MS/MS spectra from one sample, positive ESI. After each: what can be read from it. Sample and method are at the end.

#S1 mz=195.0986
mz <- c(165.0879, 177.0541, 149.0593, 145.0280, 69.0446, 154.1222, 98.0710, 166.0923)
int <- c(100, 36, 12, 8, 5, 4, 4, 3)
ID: Mass differences fit CH2O to 165.0879. No confident formula. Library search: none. tR 3.0 min.

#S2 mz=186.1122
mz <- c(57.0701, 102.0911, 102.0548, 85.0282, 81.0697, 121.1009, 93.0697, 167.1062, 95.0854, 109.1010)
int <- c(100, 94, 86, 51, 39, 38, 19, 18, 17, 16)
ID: Mass differences fit C5H7NO3 to 57.0701. Likely formula C9H15NO3 ([M+H]+, ion C9H16NO3+). tR 3.0 min.
Ranked candidates for C9H15NO3 [M+H]+: 7% CC(=O)CC(=O)NC(=O)CC(C)C (in silico); 6% 2-methyl-N-(3-oxobutanoyl)butanamide, CCC(C)C(=O)NC(=O)CC(C)=O; 4% N-(3-oxobutanoyl)pentanamide, CCCCC(=O)NC(=O)CC(C)=O; 83% something else

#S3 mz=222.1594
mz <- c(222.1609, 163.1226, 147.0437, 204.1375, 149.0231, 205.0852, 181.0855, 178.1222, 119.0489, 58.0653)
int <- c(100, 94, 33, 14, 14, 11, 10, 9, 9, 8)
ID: Best ion formula, uncertain: C12H20N3O+. tR 2.7 min.

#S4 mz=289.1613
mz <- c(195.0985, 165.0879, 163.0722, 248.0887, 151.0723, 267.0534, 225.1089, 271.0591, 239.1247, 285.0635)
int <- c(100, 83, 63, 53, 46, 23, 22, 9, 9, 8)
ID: Likely formula C10H20N6O4 ([M+H]+, ion C10H21N6O4+). tR 2.7 min.

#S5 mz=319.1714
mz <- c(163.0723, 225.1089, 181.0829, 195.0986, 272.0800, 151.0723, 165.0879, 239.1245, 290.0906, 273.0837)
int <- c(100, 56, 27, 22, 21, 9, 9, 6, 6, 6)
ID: Tentatively COCN(CO)c1nc(NCO)nc(N(COC)COC)n1 or a related isomer (C11H22N6O5, [M+H]+). tR 2.9 min.
Ranked candidates for C11H22N6O5 [M+H]+: 30% COCN(CO)c1nc(NCO)nc(N(COC)COC)n1; 24% COCNc1nc(N(CO)COC)nc(N(CO)COC)n1; 46% something else

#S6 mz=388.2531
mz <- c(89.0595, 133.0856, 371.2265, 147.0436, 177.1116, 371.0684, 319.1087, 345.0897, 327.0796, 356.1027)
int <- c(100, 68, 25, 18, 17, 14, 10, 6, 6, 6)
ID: Mass differences fit NH3 to 371.2265. [M+NH4]+ of C16H34O9, probably Octaethylene glycol, OCCOCCOCCOCCOCCOCCOCCOCCO. tR 2.7 min.
Ranked candidates for C16H34O9 [M+NH4]+: 89% Octaethylene glycol, OCCOCCOCCOCCOCCOCCOCCOCCO; 11% something else

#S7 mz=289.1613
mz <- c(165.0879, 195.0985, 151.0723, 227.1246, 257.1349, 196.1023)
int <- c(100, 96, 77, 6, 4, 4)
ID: Composition C10H21N6O4+; not identified further. tR 3.1 min.

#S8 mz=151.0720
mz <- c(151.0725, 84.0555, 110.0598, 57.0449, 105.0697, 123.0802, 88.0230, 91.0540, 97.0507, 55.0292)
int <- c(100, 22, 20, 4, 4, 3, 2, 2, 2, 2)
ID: Low-mass fragments fit 110.0598 C6H8NO+, 97.0507 C3H5N4+, 84.0555 C3H6N3+, 57.0449 C2H5N2+. No confident formula. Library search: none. tR 3.0 min.

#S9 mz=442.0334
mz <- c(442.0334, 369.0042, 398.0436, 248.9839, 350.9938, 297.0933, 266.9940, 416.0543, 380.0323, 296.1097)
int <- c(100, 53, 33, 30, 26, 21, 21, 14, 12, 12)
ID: Probably not a sample metabolite as such: iron adduct ion, FeC17H21NO7Cl+. tR 2.8 min.

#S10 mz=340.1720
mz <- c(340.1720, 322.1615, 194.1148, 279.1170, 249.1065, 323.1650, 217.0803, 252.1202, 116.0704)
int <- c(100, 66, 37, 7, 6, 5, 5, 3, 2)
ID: Mass differences fit H2O to 322.1615, C6H10O4 to 194.1148. Formula candidates: C15H27NNaO6+ (score 0.24, explains 53%). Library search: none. tR 3.0 min.

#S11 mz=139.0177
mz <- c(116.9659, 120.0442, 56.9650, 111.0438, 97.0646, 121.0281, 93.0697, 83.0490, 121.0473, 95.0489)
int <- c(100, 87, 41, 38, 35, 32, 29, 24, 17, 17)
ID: No confident formula. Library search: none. tR 2.9 min.

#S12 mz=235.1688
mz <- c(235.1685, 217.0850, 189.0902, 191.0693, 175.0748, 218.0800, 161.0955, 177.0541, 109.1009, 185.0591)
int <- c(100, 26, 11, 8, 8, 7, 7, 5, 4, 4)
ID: Composition C15H23O2+; not identified further. tR 2.8 min.

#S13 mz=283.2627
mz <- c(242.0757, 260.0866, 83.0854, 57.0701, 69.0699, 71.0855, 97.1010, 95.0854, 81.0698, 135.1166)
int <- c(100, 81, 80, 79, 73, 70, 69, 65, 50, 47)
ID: Composition C18H35O2+; not identified further. tR 2.9 min.

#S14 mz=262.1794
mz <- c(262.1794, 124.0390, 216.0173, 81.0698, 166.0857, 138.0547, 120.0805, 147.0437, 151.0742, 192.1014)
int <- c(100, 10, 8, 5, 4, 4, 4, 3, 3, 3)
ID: Composition C16H24NO2+; not identified further. A better scan would help confirm this. tR 2.7 min.

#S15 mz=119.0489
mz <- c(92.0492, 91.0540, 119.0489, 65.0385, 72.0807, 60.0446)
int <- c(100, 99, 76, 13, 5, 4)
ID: Mass differences fit CO to 91.0540. Composition C8H7O+; not identified further. tR 2.7 min.
Ranked candidates for C8H8O2 [M+H-H2O]+: 30% Phenylacetic acid, O=C(O)Cc1ccccc1; 70% something else

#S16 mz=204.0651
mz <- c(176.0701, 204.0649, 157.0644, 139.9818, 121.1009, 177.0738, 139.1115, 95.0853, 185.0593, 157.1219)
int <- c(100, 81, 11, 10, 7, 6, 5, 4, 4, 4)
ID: Mass differences fit CO to 176.0701. Likely formula C11H9NO3 ([M+H]+, ion C11H10NO3+). tR 2.9 min.

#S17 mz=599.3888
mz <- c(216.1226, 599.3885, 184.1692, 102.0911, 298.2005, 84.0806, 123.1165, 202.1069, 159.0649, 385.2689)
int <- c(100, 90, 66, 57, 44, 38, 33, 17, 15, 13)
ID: Best ion formula, uncertain: C31H55N2O9+. tR 2.9 min.

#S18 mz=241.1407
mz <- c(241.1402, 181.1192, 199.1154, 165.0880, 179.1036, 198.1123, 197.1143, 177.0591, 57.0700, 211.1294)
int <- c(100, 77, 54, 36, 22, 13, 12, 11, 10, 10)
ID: Mass differences fit CH2O to 211.1294, C2H4O2 to 181.1192. Low-mass fragments fit 57.0700 C4H9+. No confident formula. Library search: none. tR 3.1 min.

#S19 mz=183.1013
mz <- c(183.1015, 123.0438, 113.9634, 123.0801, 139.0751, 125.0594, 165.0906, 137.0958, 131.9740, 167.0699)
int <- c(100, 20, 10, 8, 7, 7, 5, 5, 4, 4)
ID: Mass differences fit H2O to 165.0906, CH2O2 to 137.0958, C2H4O2 to 123.0801. Likely formula C10H14O3 ([M+H]+, ion C10H15O3+). tR 2.9 min.

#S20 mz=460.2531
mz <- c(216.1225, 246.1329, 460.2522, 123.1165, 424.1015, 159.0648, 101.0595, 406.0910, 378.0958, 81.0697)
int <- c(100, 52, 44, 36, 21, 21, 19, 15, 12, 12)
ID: Likely formula C22H37NO9 ([M+H]+, ion C22H38NO9+). tR 3.0 min.
Ranked candidates for C22H37NO9 [M+H]+: 20% COC(=O)CCC(=O)OC1CC(C)(C)N(CCOC(=O)CCC(=O)OCCO)C(C)(C)C1 (in silico); 80% something else

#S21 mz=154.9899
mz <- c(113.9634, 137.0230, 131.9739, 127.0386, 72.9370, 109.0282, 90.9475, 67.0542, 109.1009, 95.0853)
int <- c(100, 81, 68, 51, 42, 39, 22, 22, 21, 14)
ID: Probably not a sample metabolite as such: iron adduct ion, FeC4H7N2O+. tR 3.0 min.

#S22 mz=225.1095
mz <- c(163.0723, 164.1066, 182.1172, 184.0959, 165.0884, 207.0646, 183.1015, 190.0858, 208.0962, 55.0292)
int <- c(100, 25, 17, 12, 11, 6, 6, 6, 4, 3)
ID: Mass differences fit C2H4O2 to 165.0884. Best ion formula, uncertain: C10H18NaO4+. The call may need more than this one scan. tR 2.9 min.

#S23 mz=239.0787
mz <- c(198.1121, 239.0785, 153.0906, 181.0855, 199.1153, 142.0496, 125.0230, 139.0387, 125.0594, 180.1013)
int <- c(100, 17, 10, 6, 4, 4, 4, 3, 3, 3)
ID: Composition C12H12N2NaO2+; not identified further. Another ion of the same compound would help confirm this. Some main peaks are unassigned, so the spectrum may be mixed. tR 3.0 min.

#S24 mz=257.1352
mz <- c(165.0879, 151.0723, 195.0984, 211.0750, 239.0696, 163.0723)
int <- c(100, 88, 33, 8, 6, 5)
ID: Best ion formula, uncertain: C9H17N6O3+. tR 3.1 min.
Ranked candidates for C9H16N6O3 [M+H]+: 11% COCNc1nc(NCC=O)nc(NCOC)n1; 5% N-[4,6-bis(methoxymethylamino)-1,3,5-triazin-2-yl]acetamide, COCNc1nc(NCOC)nc(NC(C)=O)n1; 84% something else

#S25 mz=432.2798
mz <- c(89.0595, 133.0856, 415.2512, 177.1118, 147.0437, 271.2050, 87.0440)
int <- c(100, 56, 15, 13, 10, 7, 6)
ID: [M+NH4]+ of C18H38O10, probably Nonaethylene glycol, OCCOCCOCCOCCOCCOCCOCCOCCOCCO. tR 2.9 min.
Ranked candidates for C18H38O10 [M+NH4]+: 86% Nonaethylene glycol, OCCOCCOCCOCCOCCOCCOCCOCCOCCO; 14% something else

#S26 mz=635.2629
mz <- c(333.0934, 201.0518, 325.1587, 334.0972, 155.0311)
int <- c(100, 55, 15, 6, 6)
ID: No confident formula. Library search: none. tR 3.1 min.

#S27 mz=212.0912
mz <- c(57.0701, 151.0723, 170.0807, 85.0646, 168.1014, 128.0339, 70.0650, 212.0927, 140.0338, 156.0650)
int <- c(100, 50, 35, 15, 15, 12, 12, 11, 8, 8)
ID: Mass differences fit C2H2O to 170.0807, CO2 to 168.1014. Likely formula C10H13NO4 ([M+H]+, ion C10H14NO4+). tR 3.1 min.

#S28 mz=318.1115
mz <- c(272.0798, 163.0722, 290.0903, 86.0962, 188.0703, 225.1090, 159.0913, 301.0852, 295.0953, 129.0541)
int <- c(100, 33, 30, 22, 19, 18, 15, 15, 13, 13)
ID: Mass differences fit NH3 to 301.0852. Low-mass fragments fit 159.0913 C10H11N2+, 129.0541 C6H9O3+, 86.0962 C5H12N+. No confident formula. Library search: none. tR 3.1 min.

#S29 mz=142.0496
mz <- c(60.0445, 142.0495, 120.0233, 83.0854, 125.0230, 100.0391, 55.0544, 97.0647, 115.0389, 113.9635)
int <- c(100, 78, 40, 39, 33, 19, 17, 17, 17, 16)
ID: Mass differences fit NH3 to 125.0230, HCN to 115.0389, C2H2O to 100.0391. Low-mass fragments fit 125.0230 C6H5O3+, 115.0389 C5H7O3+, 100.0391 C4H6NO2+, 60.0445 C2H6NO+, 55.0544 C4H7+. No confident formula. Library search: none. tR 2.9 min.

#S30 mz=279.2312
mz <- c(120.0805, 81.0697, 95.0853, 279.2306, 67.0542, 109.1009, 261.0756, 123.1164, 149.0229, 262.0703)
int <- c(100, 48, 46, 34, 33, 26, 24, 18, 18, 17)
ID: Low-mass fragments fit 123.1164 C9H15+, 109.1009 C8H13+, 95.0853 C7H11+, 81.0697 C6H9+, 67.0542 C5H7+. No confident formula. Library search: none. tR 2.7 min.

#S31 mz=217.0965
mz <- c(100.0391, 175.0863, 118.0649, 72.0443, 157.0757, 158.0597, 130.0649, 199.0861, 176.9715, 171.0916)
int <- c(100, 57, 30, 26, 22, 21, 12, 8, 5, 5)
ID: Mass differences fit C2H2O to 175.0863, C2H4O2 to 157.0757. [M+H]+ of C12H12N2O2, probably N-Acetyl-beta-oxotryptamine, CC(=O)NCC(=O)c1c[nH]c2ccccc12. tR 3.0 min.
Ranked candidates for C12H12N2O2 [M+H]+: 70% N-Acetyl-beta-oxotryptamine, CC(=O)NCC(=O)c1c[nH]c2ccccc12; 4% N-[(1S)-1-(1H-indol-3-yl)-2-oxoethyl]acetamide, CC(=O)NC(C=O)c1c[nH]c2ccccc12; 26% something else

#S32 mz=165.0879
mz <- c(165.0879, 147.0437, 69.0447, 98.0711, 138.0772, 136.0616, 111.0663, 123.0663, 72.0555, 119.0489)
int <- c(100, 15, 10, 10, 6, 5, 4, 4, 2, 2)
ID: Mass differences fit HCN to 138.0772. Composition C6H9N6+; not identified further. Possibly formed in the source. tR 3.0 min.

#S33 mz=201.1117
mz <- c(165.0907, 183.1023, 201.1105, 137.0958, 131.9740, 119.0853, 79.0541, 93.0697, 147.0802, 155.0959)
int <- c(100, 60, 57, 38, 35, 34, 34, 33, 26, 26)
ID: Mass differences fit H2O to 183.1023, 2 H2O to 165.0907, 3 H2O to 147.0802, CH2O2 + H2O to 137.0958. Likely formula C10H16O4 ([M+H]+, ion C10H17O4+). tR 2.7 min.

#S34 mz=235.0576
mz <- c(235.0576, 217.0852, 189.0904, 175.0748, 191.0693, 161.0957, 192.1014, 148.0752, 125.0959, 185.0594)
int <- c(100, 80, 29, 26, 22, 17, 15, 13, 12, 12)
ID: Best ion formula, uncertain: C10H12NaO5+. Another ion of the same compound would help confirm this. tR 2.8 min.

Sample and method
Organism or sample type: Alternaria
Instrument: Q Exactive
Study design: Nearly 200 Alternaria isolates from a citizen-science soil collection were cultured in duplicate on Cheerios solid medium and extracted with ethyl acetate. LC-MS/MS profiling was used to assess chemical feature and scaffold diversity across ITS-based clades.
Time: 3 weeks
Material: fungal culture extract
Extract: ethyl acetate
Method: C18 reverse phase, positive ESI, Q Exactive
Dataset: Chemical and Genetic Fungal Diversity
